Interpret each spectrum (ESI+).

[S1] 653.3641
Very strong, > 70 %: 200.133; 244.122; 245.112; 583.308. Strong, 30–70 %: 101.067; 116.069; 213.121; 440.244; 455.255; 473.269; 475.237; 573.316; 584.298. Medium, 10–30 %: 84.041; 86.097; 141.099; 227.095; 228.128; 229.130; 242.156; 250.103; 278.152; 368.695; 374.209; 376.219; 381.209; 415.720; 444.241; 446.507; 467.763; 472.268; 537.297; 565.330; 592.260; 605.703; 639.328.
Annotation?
Fragments with one fitting formula: 116.069 C5H10NO2+, 86.097 C5H12N+. Formula: undetermined. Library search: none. Elutes at 4.7 min.

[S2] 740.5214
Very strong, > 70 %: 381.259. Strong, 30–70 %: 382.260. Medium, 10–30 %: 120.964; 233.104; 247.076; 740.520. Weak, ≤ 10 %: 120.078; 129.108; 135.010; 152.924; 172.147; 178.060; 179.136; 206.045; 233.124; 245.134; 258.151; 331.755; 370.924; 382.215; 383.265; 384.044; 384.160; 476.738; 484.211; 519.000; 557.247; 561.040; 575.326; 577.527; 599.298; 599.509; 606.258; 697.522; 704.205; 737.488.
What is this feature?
Assigned ions: 381.259 C29H33+, 247.076 C17H11O2+, 206.045 C10H8NO4+. Likely the lipid PE 36:4 (C41H74NO8P, [M+H]+). Elutes at 7.9 min.

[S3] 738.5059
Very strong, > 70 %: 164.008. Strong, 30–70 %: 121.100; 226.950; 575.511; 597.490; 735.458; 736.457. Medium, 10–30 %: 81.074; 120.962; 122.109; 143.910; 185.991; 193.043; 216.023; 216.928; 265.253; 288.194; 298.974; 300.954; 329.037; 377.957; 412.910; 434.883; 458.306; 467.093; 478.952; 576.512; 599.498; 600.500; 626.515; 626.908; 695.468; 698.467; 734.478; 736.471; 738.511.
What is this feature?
Best ion formula, uncertain: C39H74NNaO8P+. This spectrum alone may not be enough to confirm it. Elutes at 12.0 min.

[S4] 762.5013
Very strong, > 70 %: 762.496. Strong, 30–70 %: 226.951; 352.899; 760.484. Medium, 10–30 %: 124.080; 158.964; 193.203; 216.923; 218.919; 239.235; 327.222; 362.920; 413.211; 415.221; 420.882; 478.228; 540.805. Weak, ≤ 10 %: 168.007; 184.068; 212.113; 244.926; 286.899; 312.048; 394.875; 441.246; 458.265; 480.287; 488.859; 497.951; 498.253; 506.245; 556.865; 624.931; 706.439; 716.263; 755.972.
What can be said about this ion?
Precursor loses C4H8 to 706.439. Formula: undetermined. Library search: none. Elutes at 13.2 min.

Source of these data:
Study organism: Homo sapiens
Instrument: maXis
Preparation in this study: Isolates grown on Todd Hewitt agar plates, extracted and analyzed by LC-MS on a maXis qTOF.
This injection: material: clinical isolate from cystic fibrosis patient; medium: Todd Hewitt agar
Study: CF Strains Todd Hewitt Agar
Accession: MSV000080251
